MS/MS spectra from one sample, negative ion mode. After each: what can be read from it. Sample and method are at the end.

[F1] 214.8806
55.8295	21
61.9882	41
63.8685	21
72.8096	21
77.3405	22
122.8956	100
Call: Reads as inorganic or metal-containing ion. This scan alone may not settle the call. Estimated probability 0.78. tR 28.6 min. Energy setting: 53.

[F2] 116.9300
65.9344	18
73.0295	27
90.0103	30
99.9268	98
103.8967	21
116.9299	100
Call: Reads as inorganic or metal-containing ion. Estimated probability 0.65. The spectrum may be mixed. tR 28.6 min. Energy setting: 53.

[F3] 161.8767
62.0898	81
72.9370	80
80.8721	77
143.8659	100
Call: Reads as inorganic or metal-containing ion. Estimated probability 0.65. tR 28.6 min. Energy setting: 53.

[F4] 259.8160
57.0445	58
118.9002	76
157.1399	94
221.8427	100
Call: Reads as inorganic or metal-containing ion. This scan alone may not settle the call. Estimated probability 0.78. tR 28.7 min. Energy setting: 53.

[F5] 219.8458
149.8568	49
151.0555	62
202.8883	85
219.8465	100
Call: Reads as inorganic or metal-containing ion. This scan alone may not settle the call. Estimated probability 0.75. tR 28.7 min. Energy setting: 53.

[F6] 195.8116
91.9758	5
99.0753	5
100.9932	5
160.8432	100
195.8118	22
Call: Reads as inorganic or metal-containing ion. Estimated probability 0.65. tR 28.8 min. Energy setting: 53.

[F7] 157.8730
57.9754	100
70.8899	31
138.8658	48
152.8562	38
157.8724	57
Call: Reads as inorganic or metal-containing ion. Estimated probability 0.65. tR 28.6 min. Energy setting: 53.

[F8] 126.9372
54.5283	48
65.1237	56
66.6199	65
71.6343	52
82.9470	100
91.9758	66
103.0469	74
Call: Reads as inorganic or metal-containing ion. This scan alone may not settle the call. Estimated probability 0.78. tR 28.6 min. Energy setting: 53.

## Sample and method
Organism: Rattus norvegicus
Instrument: Thermo Q Exactive Orbitrap
Run details: time: 3 weeks treatment; health: chronic social isolation (depression model); material: serum; treatment: vehicle (saline); group: Chronic social isolation; chromatography: HILIC; SeQuant ZIC-HILIC (150 x 2.1mm,5um)
Project: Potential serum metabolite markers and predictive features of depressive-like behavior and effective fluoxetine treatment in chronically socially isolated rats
